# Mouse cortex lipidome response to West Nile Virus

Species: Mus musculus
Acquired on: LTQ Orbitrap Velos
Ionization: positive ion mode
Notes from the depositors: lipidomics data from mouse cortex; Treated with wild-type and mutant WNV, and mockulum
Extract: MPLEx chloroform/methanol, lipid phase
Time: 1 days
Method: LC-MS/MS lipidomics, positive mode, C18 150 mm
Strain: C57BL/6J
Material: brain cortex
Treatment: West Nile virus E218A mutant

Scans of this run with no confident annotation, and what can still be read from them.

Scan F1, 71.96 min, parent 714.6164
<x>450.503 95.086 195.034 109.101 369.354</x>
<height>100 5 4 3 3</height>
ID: Ion formula probably C49H80NO2+.
Peak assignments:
- 450.503: C31H64N+
- 95.086: C7H11+

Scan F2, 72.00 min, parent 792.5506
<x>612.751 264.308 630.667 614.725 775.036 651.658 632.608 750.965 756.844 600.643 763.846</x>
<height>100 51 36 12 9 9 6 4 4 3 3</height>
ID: Ion formula probably C45H79NO8P+.

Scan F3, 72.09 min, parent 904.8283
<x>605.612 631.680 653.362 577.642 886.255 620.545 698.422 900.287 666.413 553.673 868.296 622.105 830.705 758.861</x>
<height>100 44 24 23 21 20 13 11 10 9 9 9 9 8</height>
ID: Ion formula probably C57H110NO6+.

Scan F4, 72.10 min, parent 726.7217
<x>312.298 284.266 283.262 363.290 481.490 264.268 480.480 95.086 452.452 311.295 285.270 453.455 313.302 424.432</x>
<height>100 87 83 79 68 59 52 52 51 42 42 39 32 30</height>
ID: Ion formula probably C46H94NO4+. What was isolated is the M+2 isotope of that ion.

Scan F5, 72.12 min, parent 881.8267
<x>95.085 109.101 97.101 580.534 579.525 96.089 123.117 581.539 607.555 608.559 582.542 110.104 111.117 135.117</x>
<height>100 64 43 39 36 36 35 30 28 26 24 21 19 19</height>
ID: By mass alone: 135.117 C10H15+, 123.117 C9H15+, 111.117 C8H15+, 109.101 C8H13+, 97.101 C7H13+, 95.085 C7H11+. Formula: undetermined. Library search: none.

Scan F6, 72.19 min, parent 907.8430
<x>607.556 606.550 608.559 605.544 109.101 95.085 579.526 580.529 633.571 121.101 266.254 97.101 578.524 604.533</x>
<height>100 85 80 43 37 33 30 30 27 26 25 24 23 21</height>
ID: Ion formula probably C56H111N2O6+. This ion alone may not settle the call.
Peak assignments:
- 633.571: C40H75NO4+•
- 608.559: C38H74NO4+
- 605.544: C34H73N2O6+
- 580.529: C36H70NO4+
- 121.101: C9H13+
- 109.101: C8H13+
- 97.101: C7H13+
- 95.085: C7H11+

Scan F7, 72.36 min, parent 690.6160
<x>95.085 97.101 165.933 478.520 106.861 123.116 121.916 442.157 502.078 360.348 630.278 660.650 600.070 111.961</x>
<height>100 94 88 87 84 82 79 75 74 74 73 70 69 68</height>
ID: Ion formula probably C47H80NO2+.

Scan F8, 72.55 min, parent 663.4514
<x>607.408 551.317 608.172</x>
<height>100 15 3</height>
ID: Ion formula C42H64O4P+; adduct and structure open. A better scan would help confirm this.

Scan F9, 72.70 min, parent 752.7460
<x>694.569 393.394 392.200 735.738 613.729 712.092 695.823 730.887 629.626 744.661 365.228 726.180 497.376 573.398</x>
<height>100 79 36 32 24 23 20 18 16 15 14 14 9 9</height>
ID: Ion formula probably C48H98NO4+. A better scan would help confirm this.

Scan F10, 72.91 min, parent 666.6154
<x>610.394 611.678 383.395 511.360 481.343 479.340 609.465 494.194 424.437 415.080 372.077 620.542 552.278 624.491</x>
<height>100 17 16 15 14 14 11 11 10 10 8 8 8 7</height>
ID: Ion formula probably C45H80NO2+. A better scan would help confirm this.

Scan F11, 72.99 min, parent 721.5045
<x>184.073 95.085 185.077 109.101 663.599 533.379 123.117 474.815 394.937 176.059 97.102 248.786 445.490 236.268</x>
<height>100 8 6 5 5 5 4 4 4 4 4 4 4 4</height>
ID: By mass alone: 109.101 C8H13+, 95.085 C7H11+. Formula: undetermined. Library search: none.

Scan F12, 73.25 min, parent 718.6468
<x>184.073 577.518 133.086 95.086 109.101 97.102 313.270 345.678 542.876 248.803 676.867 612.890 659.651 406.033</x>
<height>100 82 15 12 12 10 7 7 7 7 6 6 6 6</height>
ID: By mass alone: 109.101 C8H13+, 97.102 C7H13+. Formula: undetermined. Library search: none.

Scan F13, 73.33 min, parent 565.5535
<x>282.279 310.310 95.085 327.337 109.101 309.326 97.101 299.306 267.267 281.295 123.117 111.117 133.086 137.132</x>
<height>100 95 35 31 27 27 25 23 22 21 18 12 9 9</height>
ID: Ion formula probably C37H73O3+. A better scan would help confirm this.

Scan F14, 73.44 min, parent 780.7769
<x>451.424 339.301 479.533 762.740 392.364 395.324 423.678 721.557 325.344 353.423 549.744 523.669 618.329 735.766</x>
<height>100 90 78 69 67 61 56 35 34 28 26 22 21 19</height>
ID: Ion formula probably C50H102NO4+. A better scan would help confirm this. Some main peaks are unassigned, so the spectrum may be mixed.

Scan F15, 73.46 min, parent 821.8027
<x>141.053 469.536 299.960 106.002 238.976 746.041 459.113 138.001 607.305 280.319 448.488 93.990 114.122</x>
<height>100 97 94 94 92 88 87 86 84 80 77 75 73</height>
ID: Ion formula probably C52H105N2O4+. This ion alone may not settle the call. Some main peaks are unassigned, so the spectrum may be mixed.

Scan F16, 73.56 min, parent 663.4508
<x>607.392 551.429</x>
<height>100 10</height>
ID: Likely Tris(2,4-di-tert-butylphenyl)phosphate, CC(C)(C)c1ccc(OP(=O)(Oc2ccc(C(C)(C)C)cc2C(C)(C)C)Oc2ccc(C(C)(C)C)cc2C(C)(C)C)c(C(C)(C)C)c1 (C42H63O4P, [M+H]+). A better scan would help confirm this.
Structure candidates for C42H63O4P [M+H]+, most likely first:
- Tris(2,4-di-tert-butylphenyl)phosphate, CC(C)(C)c1ccc(OP(=O)(Oc2ccc(C(C)(C)C)cc2C(C)(C)C)Oc2ccc(C(C)(C)C)cc2C(C)(C)C)c(C(C)(C)C)c1, p=0.74
- tris(3,5-ditert-butylphenyl) phosphate, CC(C)(C)c1cc(OP(=O)(Oc2cc(C(C)(C)C)cc(C(C)(C)C)c2)Oc2cc(C(C)(C)C)cc(C(C)(C)C)c2)cc(C(C)(C)C)c1, p=0.04
- other, p=0.22
Peak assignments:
- 607.392: C38H56O4P+ (loss of C4H8)

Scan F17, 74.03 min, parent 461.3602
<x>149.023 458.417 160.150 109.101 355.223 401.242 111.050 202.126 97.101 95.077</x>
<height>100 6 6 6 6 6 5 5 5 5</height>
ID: Ion formula probably C29H49O4+. Likely class: Benzene and substituted derivatives.
Structure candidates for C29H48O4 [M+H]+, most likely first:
- 1-O-decyl 2-O-undecyl benzene-1,2-dicarboxylate, CCCCCCCCCCCOC(=O)c1ccccc1C(=O)OCCCCCCCCCC, p=0.17
- 1-O-decyl 2-O-(9-methyldecyl) benzene-1,2-dicarboxylate, CCCCCCCCCCOC(=O)c1ccccc1C(=O)OCCCCCCCCC(C)C, p=0.06
- 2-O-(8-methylnonyl) 1-O-undecyl benzene-1,2-dicarboxylate, CCCCCCCCCCCOC(=O)c1ccccc1C(=O)OCCCCCCCC(C)C, p=0.04
- CCCCCCCCCCCCCCOC(=O)c1ccccc1C(=O)OC(C)CCC(C)C, p=0.04
- 1-O-hexadecyl 2-O-(3-methylbutyl) benzene-1,2-dicarboxylate, CCCCCCCCCCCCCCCCOC(=O)c1ccccc1C(=O)OCCC(C)C, p=0.04
- other, p=0.65
Peak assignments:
- 149.023: C8H5O3+
- 109.101: C8H13+
- 97.101: C7H13+

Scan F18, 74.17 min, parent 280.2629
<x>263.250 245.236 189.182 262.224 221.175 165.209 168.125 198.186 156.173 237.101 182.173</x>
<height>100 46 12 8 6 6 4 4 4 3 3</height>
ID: Ion formula C18H34NO+; adduct and structure open. A better scan would help confirm this. Some main peaks are unassigned, so the spectrum may be mixed.

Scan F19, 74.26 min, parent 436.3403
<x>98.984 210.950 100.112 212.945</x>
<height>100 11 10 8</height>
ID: Ion formula probably C26H46NO4+. A better scan would help confirm this. Some main peaks are unassigned, so the spectrum may be mixed.

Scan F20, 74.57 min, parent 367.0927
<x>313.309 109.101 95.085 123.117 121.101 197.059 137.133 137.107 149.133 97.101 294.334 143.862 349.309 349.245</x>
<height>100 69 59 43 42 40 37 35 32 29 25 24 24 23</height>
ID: By mass alone: 137.133 C10H17+, 137.107 C8H13N2+, 123.117 C9H15+, 121.101 C9H13+, 109.101 C8H13+, 97.101 C7H13+, 95.085 C7H11+. Formula: undetermined. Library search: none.

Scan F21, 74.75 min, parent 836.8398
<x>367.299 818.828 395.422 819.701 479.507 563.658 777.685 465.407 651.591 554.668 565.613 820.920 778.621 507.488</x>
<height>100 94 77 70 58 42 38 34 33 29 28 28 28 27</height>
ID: Ion formula probably C54H110NO4+.

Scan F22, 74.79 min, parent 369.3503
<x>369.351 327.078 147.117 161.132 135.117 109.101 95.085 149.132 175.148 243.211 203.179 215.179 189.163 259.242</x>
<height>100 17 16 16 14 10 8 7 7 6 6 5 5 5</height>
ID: Ion formula C27H45+; adduct and structure open. Likely class: Steroids and steroid derivatives.
Peak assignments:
- 369.351: C27H45+ precursor
- 259.242: C19H31+ (loss of C8H14)
- 243.211: C18H27+ (loss of C9H18)
- 215.179: C16H23+ (loss of C11H22)
- 203.179: C15H23+ (loss of C12H22)
- 189.163: C14H21+ (loss of C13H24)
- 175.148: C13H19+ (loss of C14H26)
- 161.132: C12H17+
- 149.132: C11H17+
- 147.117: C11H15+
- 135.117: C10H15+
- 109.101: C8H13+
- 95.085: C7H11+

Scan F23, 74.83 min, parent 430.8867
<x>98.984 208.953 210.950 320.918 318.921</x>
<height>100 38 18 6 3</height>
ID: Likely inorganic or metal-containing ion.

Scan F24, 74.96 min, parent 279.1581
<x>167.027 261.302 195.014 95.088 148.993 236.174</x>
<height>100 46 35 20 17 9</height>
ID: Ion formula C16H23O4+; adduct and structure open. A better scan would help confirm this.

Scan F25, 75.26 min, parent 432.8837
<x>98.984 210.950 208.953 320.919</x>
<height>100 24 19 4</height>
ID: Likely inorganic or metal-containing ion.

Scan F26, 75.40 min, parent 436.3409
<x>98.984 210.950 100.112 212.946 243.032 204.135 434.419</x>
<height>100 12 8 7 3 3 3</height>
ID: Ion formula probably C26H46NO4+. A better scan would help confirm this. Some main peaks are unassigned, so the spectrum may be mixed.

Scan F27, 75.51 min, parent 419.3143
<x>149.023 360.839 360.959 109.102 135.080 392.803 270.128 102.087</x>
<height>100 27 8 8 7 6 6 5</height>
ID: Ion C26H43O4+, likely [M+H]+ of C26H42O4; structure open.
Structure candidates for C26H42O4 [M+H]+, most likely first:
- Diisononyl phthalate, CC(C)CCCCCCOC(=O)c1ccccc1C(=O)OCCCCCCC(C)C, p=0.30
- Octyl decyl phthalate, CCCCCCCCCCOC(=O)c1ccccc1C(=O)OCCCCCCCC, p=0.04
- other, p=0.66
Peak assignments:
- 149.023: C8H5O3+
- 135.080: C9H11O+
- 109.102: C8H13+

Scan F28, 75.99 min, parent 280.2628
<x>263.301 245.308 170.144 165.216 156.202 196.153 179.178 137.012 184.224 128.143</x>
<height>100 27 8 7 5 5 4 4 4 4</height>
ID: Ion formula C18H34NO+; adduct and structure open. A better scan would help confirm this. Some main peaks are unassigned, so the spectrum may be mixed.

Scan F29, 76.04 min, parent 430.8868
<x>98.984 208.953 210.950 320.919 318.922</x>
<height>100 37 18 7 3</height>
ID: Likely inorganic or metal-containing ion.
